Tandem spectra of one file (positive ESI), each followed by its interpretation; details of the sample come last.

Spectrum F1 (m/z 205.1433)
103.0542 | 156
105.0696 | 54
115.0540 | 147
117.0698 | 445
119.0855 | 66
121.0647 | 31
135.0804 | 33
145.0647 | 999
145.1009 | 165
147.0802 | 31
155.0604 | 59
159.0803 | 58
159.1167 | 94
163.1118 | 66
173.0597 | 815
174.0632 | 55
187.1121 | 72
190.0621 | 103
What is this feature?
Ion formula C10H21O4+; adduct and structure open. Another ion of the same compound would help confirm this. Some main peaks are unassigned, so the spectrum may be mixed. Eluted at 167 s.

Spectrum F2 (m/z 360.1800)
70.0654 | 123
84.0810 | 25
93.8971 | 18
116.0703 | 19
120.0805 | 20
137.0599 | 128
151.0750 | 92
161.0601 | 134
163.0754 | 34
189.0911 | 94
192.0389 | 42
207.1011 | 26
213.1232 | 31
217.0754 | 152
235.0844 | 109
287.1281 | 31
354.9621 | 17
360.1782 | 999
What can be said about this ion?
By mass alone: 137.0599 C8H9O2+, 120.0805 C8H10N+, 116.0703 C5H10NO2+, 84.0810 C5H10N+, 70.0654 C4H8N+. Commonly read as 84.0810 (lysine or pipecolate immonium), 70.0654 (proline immonium), though other structures fit. Eluted at 167 s.

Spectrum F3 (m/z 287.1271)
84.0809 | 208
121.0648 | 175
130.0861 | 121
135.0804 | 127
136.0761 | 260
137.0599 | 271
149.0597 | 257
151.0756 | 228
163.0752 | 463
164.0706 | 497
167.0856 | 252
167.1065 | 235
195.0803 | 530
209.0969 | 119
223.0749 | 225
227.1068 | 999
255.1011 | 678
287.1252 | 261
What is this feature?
Precursor loses CH4O to 255.1011, C2H4O2 to 227.1068. By mass alone: 151.0756 C9H11O2+, 137.0599 C8H9O2+, 136.0761 C8H10NO+, 135.0804 C9H11O+, 130.0861 C6H12NO2+, 121.0648 C8H9O+, 84.0809 C5H10N+. Commonly read as 136.0761 (tyrosine immonium), 84.0809 (lysine or pipecolate immonium), though other structures fit. Eluted at 179 s.

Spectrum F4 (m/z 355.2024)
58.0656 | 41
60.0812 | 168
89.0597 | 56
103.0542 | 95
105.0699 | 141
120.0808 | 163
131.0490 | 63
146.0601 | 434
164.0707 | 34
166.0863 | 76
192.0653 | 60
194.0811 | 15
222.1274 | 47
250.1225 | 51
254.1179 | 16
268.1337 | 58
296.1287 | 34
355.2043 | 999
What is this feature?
Candidate ion formulas, none certain: C21H27N2O3+ 0.53. Top candidate: [M+H]+ of C21H26N2O3. If C21H27N2O3+: fragment formulas: 296.1287 C18H18NO3+, 268.1337 C17H18NO2+, 250.1225 C17H16NO+, 222.1274 C16H16N+, 192.0653 C10H10NO3+, 166.0863 C9H12NO2+, 164.0707 C9H10NO2+, 146.0601 C9H8NO+, 131.0490 C9H7O+, 120.0808 C8H10N+, 105.0699 C8H9+, 103.0542 C8H7+, 60.0812 C3H10N+, 58.0656 C3H8N+. Eluted at 182 s.

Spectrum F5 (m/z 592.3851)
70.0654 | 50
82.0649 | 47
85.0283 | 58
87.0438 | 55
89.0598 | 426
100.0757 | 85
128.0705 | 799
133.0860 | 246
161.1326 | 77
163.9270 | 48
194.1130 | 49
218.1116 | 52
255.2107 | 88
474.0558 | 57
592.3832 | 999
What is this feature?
By mass alone: 161.1326 C12H17+, 133.0860 C6H13O3+, 128.0705 C6H10NO2+, 100.0757 C5H10NO+, 89.0598 C4H9O2+, 87.0438 C4H7O2+, 85.0283 C4H5O2+, 82.0649 C5H8N+, 70.0654 C4H8N+. Commonly read as 133.0860 (polyethylene glycol unit), 89.0598 (polyethylene glycol unit), though other structures fit. Eluted at 183 s.

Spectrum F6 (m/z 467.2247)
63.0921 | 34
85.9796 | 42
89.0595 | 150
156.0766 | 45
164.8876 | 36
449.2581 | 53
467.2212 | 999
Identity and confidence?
By mass alone: 156.0766 C6H10N3O2+, 89.0595 C4H9O2+. Commonly read as 89.0595 (polyethylene glycol unit), though other structures fit. Eluted at 191 s.

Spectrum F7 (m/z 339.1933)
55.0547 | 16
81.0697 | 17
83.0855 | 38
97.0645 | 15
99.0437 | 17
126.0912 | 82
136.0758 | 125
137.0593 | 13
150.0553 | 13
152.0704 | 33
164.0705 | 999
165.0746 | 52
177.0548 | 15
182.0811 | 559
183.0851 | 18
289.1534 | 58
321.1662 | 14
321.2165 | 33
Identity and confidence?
By mass alone: 136.0758 C8H10NO+, 126.0912 C7H12NO+. Eluted at 200 s.

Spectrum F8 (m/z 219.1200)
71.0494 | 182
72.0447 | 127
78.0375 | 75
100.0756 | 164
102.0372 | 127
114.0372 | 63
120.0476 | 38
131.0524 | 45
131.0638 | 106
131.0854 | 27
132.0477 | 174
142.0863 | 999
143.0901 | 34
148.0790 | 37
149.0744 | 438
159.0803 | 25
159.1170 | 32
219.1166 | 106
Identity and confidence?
By mass alone: 142.0863 C7H12NO2+, 100.0756 C5H10NO+, 72.0447 C3H6NO+. Eluted at 203 s.

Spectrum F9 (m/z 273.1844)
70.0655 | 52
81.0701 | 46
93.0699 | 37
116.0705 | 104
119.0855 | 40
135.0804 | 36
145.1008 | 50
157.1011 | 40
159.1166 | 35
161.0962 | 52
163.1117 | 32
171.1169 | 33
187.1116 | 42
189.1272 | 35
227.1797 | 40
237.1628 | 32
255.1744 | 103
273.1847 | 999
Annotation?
Precursor loses H2O to 255.1744, 2 H2O to 237.1628, CH2O2 to 227.1797. By mass alone: 171.1169 C13H15+, 163.1117 C11H15O+, 159.1166 C12H15+, 157.1011 C12H13+, 145.1008 C11H13+, 135.0804 C9H11O+, 119.0855 C9H11+, 93.0699 C7H9+, 81.0701 C6H9+, 70.0655 C4H8N+. Commonly read as 70.0655 (proline immonium), though other structures fit. Eluted at 205 s.

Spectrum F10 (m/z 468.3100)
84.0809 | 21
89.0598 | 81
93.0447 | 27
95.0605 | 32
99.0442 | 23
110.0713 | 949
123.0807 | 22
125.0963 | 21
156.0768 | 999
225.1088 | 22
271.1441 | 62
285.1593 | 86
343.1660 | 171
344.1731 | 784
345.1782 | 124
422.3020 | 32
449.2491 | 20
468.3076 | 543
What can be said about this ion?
By mass alone: 156.0768 C6H10N3O2+, 110.0713 C5H8N3+, 89.0598 C4H9O2+. Commonly read as 110.0713 (histidine immonium), though other structures fit. Eluted at 214 s.

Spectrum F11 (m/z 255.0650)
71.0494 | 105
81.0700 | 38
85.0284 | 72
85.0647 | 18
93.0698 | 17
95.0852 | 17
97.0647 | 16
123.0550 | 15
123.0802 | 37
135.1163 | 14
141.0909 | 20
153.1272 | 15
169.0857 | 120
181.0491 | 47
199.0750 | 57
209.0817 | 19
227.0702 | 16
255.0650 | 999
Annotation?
Ion formula C15H11O4+; adduct and structure open. Eluted at 221 s.

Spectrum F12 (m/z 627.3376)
55.0547 | 29
83.0856 | 79 C6H11+
126.0908 | 71 C7H12NO+
137.0589 | 28
151.0388 | 32
166.0864 | 27
180.1014 | 159 C10H14NO2+
205.0476 | 116 C9H7N3O3+•
292.1198 | 29
299.1394 | 37
301.1541 | 31
359.1604 | 195 C19H23N2O5+
377.1705 | 999 C19H25N2O6+
378.1741 | 85
466.2328 | 88 C26H32N3O5+
484.2449 | 77 C26H34N3O6+
502.2542 | 347 C26H36N3O7+
503.2563 | 29
What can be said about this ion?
Tentative composition C33H47N4O8+. Eluted at 223 s.

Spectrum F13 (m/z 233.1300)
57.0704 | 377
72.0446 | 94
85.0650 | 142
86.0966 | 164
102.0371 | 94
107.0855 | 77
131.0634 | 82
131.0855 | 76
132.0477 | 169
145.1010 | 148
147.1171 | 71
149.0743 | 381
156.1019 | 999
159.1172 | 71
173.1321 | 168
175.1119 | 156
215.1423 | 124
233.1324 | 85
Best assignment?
By mass alone: 159.1172 C12H15+, 156.1019 C8H14NO2+, 147.1171 C11H15+, 145.1010 C11H13+, 131.0855 C10H11+, 107.0855 C8H11+, 86.0966 C5H12N+, 85.0650 C5H9O+, 72.0446 C3H6NO+, 57.0704 C4H9+. Commonly read as 86.0966 (leucine or isoleucine immonium), though other structures fit. Eluted at 225 s.

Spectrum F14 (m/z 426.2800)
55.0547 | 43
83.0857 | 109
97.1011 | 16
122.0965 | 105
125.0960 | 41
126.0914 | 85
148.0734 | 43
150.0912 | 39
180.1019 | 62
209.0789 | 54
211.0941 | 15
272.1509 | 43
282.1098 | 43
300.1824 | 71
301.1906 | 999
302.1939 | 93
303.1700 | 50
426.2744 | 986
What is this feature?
By mass alone: 126.0914 C7H12NO+, 122.0965 C8H12N+, 83.0857 C6H11+. Eluted at 246 s.

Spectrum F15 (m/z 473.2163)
67.0546 | 182 C5H7+
81.0337 | 296 C5H5O+
93.0699 | 217 C7H9+
95.0492 | 999 C6H7O+
95.0855 | 190 C7H11+
107.0855 | 206 C8H11+
109.0648 | 187 C7H9O+
119.0857 | 216 C9H11+
121.0649 | 264 C8H9O+
123.0803 | 183 C8H11O+
133.1014 | 202 C10H13+
145.0653 | 201 C10H9O+
159.0806 | 197 C11H11O+
171.1170 | 201 C13H15+
177.0905 | 240 C11H13O2+
185.0966 | 323 C13H13O+
199.1118 | 255 C14H15O+
473.2157 | 195 precursor
Identity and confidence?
C26H33O8+; most likely C26H32O8 as [M+H]+. No structure assigned. Eluted at 251 s.
Possible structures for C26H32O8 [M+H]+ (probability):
deoxylimonoic acid, CC1=C2CC(=O)OC(c3ccoc3)C2(C)CCC1C12COC(=O)CC1OC(C)(C)C2CC(=O)O: 26%
C=C1C2CCC3(C)C(c4ccoc4)OC(=O)CC13OC1CC(=O)OC(C)(C)C(C(=O)OC)C12C: 6%
CC1(C)OC2CC(=O)OCC23C1CC(=O)C1(C)C3CCC2(C)C(c3ccoc3)OC(=O)CC21O: 4%
C=C1C2CCC3(C)C(c4ccoc4)OC(=O)CC13OC1CC(=O)C(C)(C)C(C(O)C(=O)O)C12C: 4%
other: 60%

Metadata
Source: Homo sapiens
Instrument: Q Exactive
Method: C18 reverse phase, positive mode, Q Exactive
Extract: ethanol-water (9:1)
Time: visit 1
Treatment: sleep restriction/sleep loss
Material: stool
Project: ONR Primary - Stool
MassIVE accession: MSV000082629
